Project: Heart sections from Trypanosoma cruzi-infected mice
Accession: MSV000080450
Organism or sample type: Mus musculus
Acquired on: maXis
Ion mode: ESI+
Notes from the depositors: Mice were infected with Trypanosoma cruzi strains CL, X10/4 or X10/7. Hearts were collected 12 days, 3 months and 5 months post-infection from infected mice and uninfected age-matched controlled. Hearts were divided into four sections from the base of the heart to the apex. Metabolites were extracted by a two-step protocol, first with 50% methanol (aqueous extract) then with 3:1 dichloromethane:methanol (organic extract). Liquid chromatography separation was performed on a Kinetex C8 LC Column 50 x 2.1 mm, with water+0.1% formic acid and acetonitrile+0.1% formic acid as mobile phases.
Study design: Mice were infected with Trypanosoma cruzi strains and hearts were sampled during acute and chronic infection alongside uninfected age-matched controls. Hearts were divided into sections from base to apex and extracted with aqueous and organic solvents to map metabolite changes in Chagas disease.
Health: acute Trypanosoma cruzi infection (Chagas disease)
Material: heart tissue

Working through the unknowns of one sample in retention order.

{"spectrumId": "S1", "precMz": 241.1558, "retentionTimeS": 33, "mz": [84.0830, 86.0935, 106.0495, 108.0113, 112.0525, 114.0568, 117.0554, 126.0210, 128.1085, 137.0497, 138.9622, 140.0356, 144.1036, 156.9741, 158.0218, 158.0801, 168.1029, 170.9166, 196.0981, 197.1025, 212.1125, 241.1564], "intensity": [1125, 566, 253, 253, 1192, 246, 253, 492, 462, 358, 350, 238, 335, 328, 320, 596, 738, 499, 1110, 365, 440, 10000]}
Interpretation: Best ion formula, uncertain: C12H21N2O3+. This scan alone may not settle the call.

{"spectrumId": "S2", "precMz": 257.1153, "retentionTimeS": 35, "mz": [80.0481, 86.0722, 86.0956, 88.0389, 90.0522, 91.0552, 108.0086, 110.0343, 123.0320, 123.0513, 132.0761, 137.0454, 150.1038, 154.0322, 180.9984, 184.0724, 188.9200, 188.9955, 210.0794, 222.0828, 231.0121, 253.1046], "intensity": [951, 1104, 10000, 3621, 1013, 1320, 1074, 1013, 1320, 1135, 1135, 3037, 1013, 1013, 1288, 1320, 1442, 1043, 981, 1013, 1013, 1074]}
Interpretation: Low-mass fragments fit 88.0389 C3H6NO2+, 86.0956 C5H12N+.

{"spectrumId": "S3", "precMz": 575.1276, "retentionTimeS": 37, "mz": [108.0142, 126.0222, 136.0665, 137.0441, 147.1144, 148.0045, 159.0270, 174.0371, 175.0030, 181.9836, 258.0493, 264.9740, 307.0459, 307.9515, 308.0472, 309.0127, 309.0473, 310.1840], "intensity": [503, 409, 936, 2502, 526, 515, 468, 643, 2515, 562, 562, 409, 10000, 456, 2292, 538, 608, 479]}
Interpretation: Unassigned.

{"spectrumId": "S4", "precMz": 201.0877, "retentionTimeS": 40, "mz": [82.0653, 83.0487, 84.0424, 85.0288, 85.0654, 86.0617, 94.0688, 102.0481, 110.0549, 110.0716, 113.0212, 123.0569, 130.0849, 131.9743, 133.0491, 133.9917, 135.9483, 138.0553, 154.0540, 154.9421, 156.0688, 190.9622], "intensity": [836, 1063, 1190, 10000, 785, 785, 1342, 937, 836, 988, 658, 1898, 810, 911, 861, 1013, 886, 3088, 734, 937, 810, 759], "ann": ["C5H8N+", "C5H7O+", "", "C4H5O2+", "C5H9O+", "C4H8NO+", "", "", "", "", "", "C6H7N2O+", "C6H12NO2+", "", "C5H9O4+", "", "", "C7H8NO2+", "", "", "", ""]}
Interpretation: Best ion formula, uncertain: C8H13N2O4+. This scan alone may not settle the call. Estimated probability 0.73.

{"spectrumId": "S5", "precMz": 153.0415, "retentionTimeS": 45, "mz": [80.0263, 81.0094, 82.0399, 83.0167, 88.9887, 95.0609, 105.0431, 106.0658, 107.0368, 108.0447, 110.0353, 113.9659, 117.0051, 118.9211, 124.0205, 128.0470, 129.0516, 135.0291, 136.0380, 136.8523, 144.9977, 153.0415], "intensity": [1267, 1130, 1438, 891, 1267, 3665, 1165, 1165, 2261, 1747, 10000, 856, 1849, 1267, 1199, 1233, 1644, 8525, 1199, 719, 1438, 6128], "ann": ["", "C3HN2O+", "C3H4N3+", "", "", "", "", "", "C4H3N4+", "", "C4H4N3O+", "", "", "", "", "", "", "C5H3N4O+", "", "", "", "C5H5N4O2+ (precursor)"]}
Interpretation: Likely formula C5H4N4O2 ([M+H]+, ion C5H5N4O2+). Estimated probability 0.83.
Candidates for C5H4N4O2 [M+H]+, with the chance of each: Oxypurinol, O=c1nc2[nH][nH]cc-2c(=O)[nH]1, p=17%; 9-hydroxy-1H-purin-6-one, O=c1[nH]cnc2c1ncn2O, p=6%; none of these, p=77%

{"spectrumId": "S6", "precMz": 120.0808, "retentionTimeS": 50, "mz": [91.0540, 92.0535, 93.0707, 94.0745, 95.0494, 102.0454, 103.0543, 104.0584, 105.0444, 120.0805], "intensity": [1324, 588, 1283, 478, 832, 437, 10000, 906, 2520, 9106], "ann": ["C7H7+", "", "C7H9+", "", "", "", "C8H7+", "", "", "C8H10N+ (precursor)"]}
Interpretation: The ion is C8H10N+. This scan alone may not settle the call. Estimated probability 0.98.

{"spectrumId": "S7", "precMz": 209.0926, "retentionTimeS": 51, "mz": [77.0451, 81.0707, 92.0480, 94.0634, 104.0486, 115.9550, 116.0581, 117.0588, 118.0672, 120.0432, 120.0808, 127.0738, 132.0473, 134.9683, 136.0760, 138.9553, 139.0037, 146.0612, 147.0670, 174.0546, 186.9221, 202.9805], "intensity": [1157, 1190, 2142, 1428, 1428, 1361, 1293, 2585, 5479, 10000, 1599, 1361, 1700, 1224, 4082, 1327, 1666, 9458, 1462, 1973, 1462, 1224], "ann": ["", "C6H9+", "C6H6N+", "", "C7H6N+", "", "", "", "", "C7H6NO+", "C8H10N+", "C7H11O2+", "", "", "C8H10NO+", "", "", "C9H8NO+", "", "C10H8NO2+", "", ""]}
Interpretation: Likely formula C10H12N2O3 ([M+H]+, ion C10H13N2O3+). Estimated probability 0.78.
Candidates for C10H12N2O3 [M+H]+, with the chance of each: Kynurenine, Nc1ccccc1C(=O)CC(N)C(=O)O, p=26%; none of these, p=74%

{"spectrumId": "S8", "precMz": 155.0703, "retentionTimeS": 51, "mz": [77.0371, 81.0330, 83.0479, 91.0594, 92.0473, 94.0573, 94.0802, 95.0494, 95.0827, 99.0151, 111.0407, 114.0679, 118.9174, 136.0741, 136.9361, 146.0285], "intensity": [1379, 10000, 1724, 1594, 1768, 1337, 1422, 1422, 991, 1681, 1552, 1422, 3276, 1250, 2759, 1638], "ann": ["C6H5+", "C5H5O+", "C5H7O+", "", "", "", "", "C6H7O+", "", "", "", "", "", "", "", ""]}
Interpretation: Likely formula C8H10O3 ([M+H]+, ion C8H11O3+). Estimated probability 0.89.
Candidates for C8H10O3 [M+H]+, with the chance of each: Furfuryl propionate, CCC(=O)OCc1ccco1, p=13%; methyl 3-(furan-3-yl)propanoate, COC(=O)CCc1ccoc1, p=3%; none of these, p=84%

{"spectrumId": "S9", "precMz": 248.1493, "retentionTimeS": 52, "mz": [85.0294, 85.0671, 105.0462, 106.9470, 110.0728, 111.0537, 123.0546, 125.0616, 127.0278, 134.0289, 136.0604, 137.0446, 153.0400, 162.9683, 165.1020, 173.0604, 174.0899, 190.9548, 196.9129, 208.0507, 234.9117, 248.1494], "intensity": [10000, 975, 1031, 975, 891, 1031, 1560, 1365, 1003, 1142, 8662, 1532, 1058, 1254, 919, 919, 1003, 836, 975, 807, 780, 2312], "ann": ["C4H5O2+", "", "", "", "", "", "", "", "", "", "C4H10NO4+", "C4H9O5+", "", "", "", "", "", "", "", "", "", "C11H22NO5+ (precursor)"]}
Interpretation: A weak lead: CAR 4:0;O, C11H21NO5, [M+H]+. This scan alone may not settle the call. Estimated probability 0.68.

{"spectrumId": "S10", "precMz": 132.0771, "retentionTimeS": 52, "mz": [77.0378, 85.0498, 85.0777, 86.0716, 86.0957, 87.0267, 87.0552, 90.0546, 90.9493, 91.0595, 103.0541, 104.0598, 105.0479, 106.0464, 114.0691, 115.0465, 116.0642, 116.9898, 132.0771], "intensity": [637, 674, 543, 580, 5171, 543, 524, 10000, 562, 487, 3445, 599, 1124, 693, 656, 599, 580, 543, 8804], "ann": ["", "", "", "C3H8N3+", "", "", "C3H7N2O+", "C3H8NO2+", "", "", "", "", "", "", "", "", "", "", "C4H10N3O2+ (precursor)"]}
Interpretation: [M+H]+ of C4H9N3O2, probably Creatine, CN(CC(=O)O)C(=N)N. Class: Carboxylic acids and derivatives. Estimated probability 0.83.
Candidates for C4H9N3O2 [M+H]+, with the chance of each: Creatine, CN(CC(=O)O)C(=N)N, p=83%; 2-carbamimidamidopropanoic acid, CC(NC(=N)N)C(=O)O, p=3%; none of these, p=14%

{"spectrumId": "S11", "precMz": 362.0848, "retentionTimeS": 53, "mz": [81.0357, 84.0451, 91.0553, 114.0417, 119.0355, 120.0801, 135.9692, 136.0617, 137.0454, 137.0693, 138.0527, 152.0560, 181.9877, 211.0162], "intensity": [413, 656, 625, 494, 817, 2771, 595, 10000, 927, 1139, 565, 1058, 494, 645], "ann": ["", "C4H6NO+", "C7H7+", "", "", "C8H10N+", "", "", "", "", "", "", "", ""]}
Interpretation: Likely formula C11H16N5O7P ([M+H]+, ion C11H17N5O7P+). This scan alone may not settle the call. Estimated probability 0.72.
Candidates for C11H16N5O7P [M+H]+, with the chance of each: COP(=O)(O)OCC1OC(n2cnc3c(N)ncnc32)C(O)C1O, p=16%; 2'-O-methyladenosine 5'-monophosphate, COC1C(O)C(COP(=O)(O)O)OC1n1cnc2c(N)ncnc21, p=8%; none of these, p=76%

{"spectrumId": "S12", "precMz": 204.1231, "retentionTimeS": 54, "mz": [84.0787, 84.9530, 85.0273, 93.0693, 97.0642, 97.1004, 104.9635, 105.0340, 112.9986, 113.9883, 116.9887, 121.0318, 123.0221, 123.0575, 129.0770, 136.9536, 143.9736, 148.0802, 150.0566, 161.0109, 188.0747, 204.1242], "intensity": [925, 856, 10000, 1576, 1165, 2705, 1061, 1267, 925, 1061, 1233, 1096, 1541, 1027, 1061, 1370, 822, 1233, 1233, 1130, 1267, 3186], "ann": ["", "", "C4H5O2+", "C7H9+", "C6H9O+", "C7H13+", "", "C7H5O+", "", "", "", "", "", "", "", "", "", "", "", "", "", "C9H18NO4+ (precursor)"]}
Interpretation: Best ion formula, uncertain: C9H18NO4+. Estimated probability 0.84.

{"spectrumId": "S13", "precMz": 229.1551, "retentionTimeS": 54, "mz": [85.0279, 96.0805, 114.0553, 114.0917, 116.0704, 142.0866, 143.0905, 229.1552], "intensity": [1268, 2306, 1516, 1320, 419, 9751, 1089, 10000], "ann": ["C4H5O2+", "C6H10N+", "C5H8NO2+", "C6H12NO+", "C5H10NO2+", "C7H12NO2+", "", "C11H21N2O3+ (precursor)"]}
Interpretation: [M]+ of C11H21N2O3; best candidate, uncertain: Tmap, CC(C(=O)N1CCCC1C(=O)[O-])[N+](C)(C)C. Estimated probability 0.68.
Candidates, with the chance of each: Tmap, CC(C(=O)N1CCCC1C(=O)[O-])[N+](C)(C)C as [M]+, p=68%; C[N+](C)(C)CCC(=O)N1CCCC1C(=O)O as [M]+ (in silico), p=3%; none of these, p=29%

{"spectrumId": "S14", "precMz": 147.0770, "retentionTimeS": 56, "mz": [84.0435, 84.0829, 85.0284, 88.0382, 91.0525, 103.0539, 105.9223, 107.0602, 119.0475, 120.0417, 130.0528], "intensity": [10000, 767, 2054, 822, 1096, 630, 685, 767, 876, 657, 1178], "ann": ["C4H6NO+", "", "C4H5O2+", "C3H6NO2+", "", "", "", "", "", "", ""]}
Interpretation: [M+H]+ of C5H10N2O3, probably Glutamine, NC(=O)CCC(N)C(=O)O. Class: Carboxylic acids and derivatives. Estimated probability 0.87.
Candidates for C5H10N2O3 [M+H]+, with the chance of each: Glutamine, NC(=O)CCC(N)C(=O)O, p=87%; none of these, p=13%

{"spectrumId": "S15", "precMz": 250.0939, "retentionTimeS": 59, "mz": [81.0387, 85.0287, 86.0286, 98.9842, 117.0642, 119.0340, 120.0832, 136.0629, 137.0457, 137.0633, 144.0921, 144.9630, 145.1073, 148.0569, 185.1358, 185.9059, 187.0914, 194.9194, 248.1478, 250.0914], "intensity": [442, 1730, 454, 417, 619, 518, 833, 10000, 1376, 1010, 493, 657, 555, 467, 493, 568, 631, 505, 417, 1023], "ann": ["", "C4H5O2+", "", "", "", "C5H3N4+", "", "", "C5H5N4O+", "", "", "", "", "", "", "", "", "", "", "C10H12N5O3+ (precursor)"]}
Interpretation: Likely formula C10H11N5O3 ([M+H]+, ion C10H12N5O3+). Estimated probability 0.82.

{"spectrumId": "S16", "precMz": 300.0853, "retentionTimeS": 64, "mz": [85.0690, 95.0474, 96.0501, 96.0827, 98.0227, 110.0727, 113.0575, 116.0353, 120.0811, 121.0989, 122.0349, 124.0756, 136.0622, 137.0670, 142.0859, 143.0705, 144.9645, 161.0162, 184.0987, 192.0659, 202.1088, 238.8818], "intensity": [822, 869, 916, 1643, 3896, 986, 845, 1361, 939, 751, 892, 1808, 775, 939, 5049, 775, 822, 1057, 822, 775, 10000, 916], "ann": ["", "C6H7O+", "", "", "C4H4NO2+", "", "", "C4H6NO3+", "C8H10N+", "", "", "C7H10NO+", "", "", "C7H12NO2+", "C7H11O3+", "", "", "", "", "C9H16NO4+", ""]}
Interpretation: Likely formula C9H18NO8P ([M+H]+, ion C9H19NO8P+). Class: Carboxylic acids and derivatives. Estimated probability 0.88.
Candidates for C9H18NO8P [M+H]+, with the chance of each: Phosphopantothenic acid, CC(C)(COP(=O)(O)O)C(O)C(=O)NCCC(=O)O, p=46%; CC(C)(CO)C(OP(=O)(O)O)C(=O)NCCC(=O)O, p=6%; CC(C)(CO)C(O)C(=O)NCCC(=O)OP(=O)(O)O, p=5%; none of these, p=43%

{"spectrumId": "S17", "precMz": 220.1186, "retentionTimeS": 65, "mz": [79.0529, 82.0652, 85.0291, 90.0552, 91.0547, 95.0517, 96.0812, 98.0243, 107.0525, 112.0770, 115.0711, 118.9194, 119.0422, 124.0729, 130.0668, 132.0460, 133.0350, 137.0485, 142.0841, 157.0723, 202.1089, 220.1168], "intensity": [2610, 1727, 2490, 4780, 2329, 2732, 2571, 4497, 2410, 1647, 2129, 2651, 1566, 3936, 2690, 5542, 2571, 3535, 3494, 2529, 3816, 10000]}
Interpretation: Best ion formula, uncertain: C9H18NO5+.

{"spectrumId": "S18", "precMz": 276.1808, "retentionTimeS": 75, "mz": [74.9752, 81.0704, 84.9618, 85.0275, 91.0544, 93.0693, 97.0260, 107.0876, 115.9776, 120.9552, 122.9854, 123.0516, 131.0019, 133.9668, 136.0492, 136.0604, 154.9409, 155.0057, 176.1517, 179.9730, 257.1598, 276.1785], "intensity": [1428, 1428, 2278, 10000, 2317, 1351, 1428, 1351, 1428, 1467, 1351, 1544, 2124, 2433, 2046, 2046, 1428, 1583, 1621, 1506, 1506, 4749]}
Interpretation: Best ion formula, uncertain: C13H26NO5+. This scan alone may not settle the call. Some main peaks are unassigned, so the spectrum may be mixed.

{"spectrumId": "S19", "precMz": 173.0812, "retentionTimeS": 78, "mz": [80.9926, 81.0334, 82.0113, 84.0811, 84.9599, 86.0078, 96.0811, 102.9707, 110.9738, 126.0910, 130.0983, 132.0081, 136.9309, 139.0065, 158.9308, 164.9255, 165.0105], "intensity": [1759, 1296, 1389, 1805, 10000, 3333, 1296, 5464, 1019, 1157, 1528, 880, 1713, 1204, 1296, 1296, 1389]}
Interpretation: Reads as inorganic or metal-containing ion. This scan alone may not settle the call. Estimated probability 0.77.

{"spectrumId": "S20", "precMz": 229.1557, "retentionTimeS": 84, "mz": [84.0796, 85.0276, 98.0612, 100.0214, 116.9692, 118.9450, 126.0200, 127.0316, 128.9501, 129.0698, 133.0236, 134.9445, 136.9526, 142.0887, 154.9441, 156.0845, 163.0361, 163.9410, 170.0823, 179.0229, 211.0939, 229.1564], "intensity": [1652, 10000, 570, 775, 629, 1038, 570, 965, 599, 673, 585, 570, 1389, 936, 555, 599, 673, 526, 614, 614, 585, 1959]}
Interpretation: Low-mass fragments fit 84.0796 C5H10N+. Commonly read as 84.0796 (lysine or pipecolate immonium), though other structures fit. Candidate ion formulas, none certain: C11H21N2O3+ 0.15.

{"spectrumId": "S21", "precMz": 205.0971, "retentionTimeS": 98, "mz": [81.0330, 85.0273, 91.0535, 93.0679, 107.0209, 115.0529, 116.0494, 117.0580, 118.0653, 119.0671, 130.0678, 132.0799, 142.0647, 143.0715, 144.0790, 146.0607, 155.0566, 159.0891, 160.0779, 170.0677, 188.0716, 189.0768], "intensity": [1228, 440, 1617, 420, 512, 665, 1403, 819, 10000, 778, 1064, 2365, 860, 3276, 3450, 4341, 880, 512, 583, 983, 3418, 635], "ann": ["C5H5O+", "C4H5O2+", "C7H7+", "", "", "C9H7+", "C8H6N+", "", "C8H8N+", "", "", "C9H10N+", "C10H8N+", "", "", "C9H8NO+", "", "", "", "", "C11H10NO2+", ""]}
Interpretation: [M+H]+ of C11H12N2O2; best candidate, uncertain: Tryptophan, NC(Cc1c[nH]c2ccccc12)C(=O)O. Class: Indoles and derivatives. Estimated probability 0.69.
Candidates for C11H12N2O2 [M+H]+, with the chance of each: Tryptophan, NC(Cc1c[nH]c2ccccc12)C(=O)O, p=69%; none of these, p=31%

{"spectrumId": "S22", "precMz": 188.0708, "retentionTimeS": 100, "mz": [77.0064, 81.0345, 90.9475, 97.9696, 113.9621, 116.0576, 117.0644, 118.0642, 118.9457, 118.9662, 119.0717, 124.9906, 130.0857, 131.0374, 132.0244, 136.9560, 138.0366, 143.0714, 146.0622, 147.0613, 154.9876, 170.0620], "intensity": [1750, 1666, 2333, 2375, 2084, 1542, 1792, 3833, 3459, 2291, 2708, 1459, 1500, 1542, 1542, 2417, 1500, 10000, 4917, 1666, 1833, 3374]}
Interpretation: The ion is C11H10NO2+. Some main peaks are unassigned, so the spectrum may be mixed.
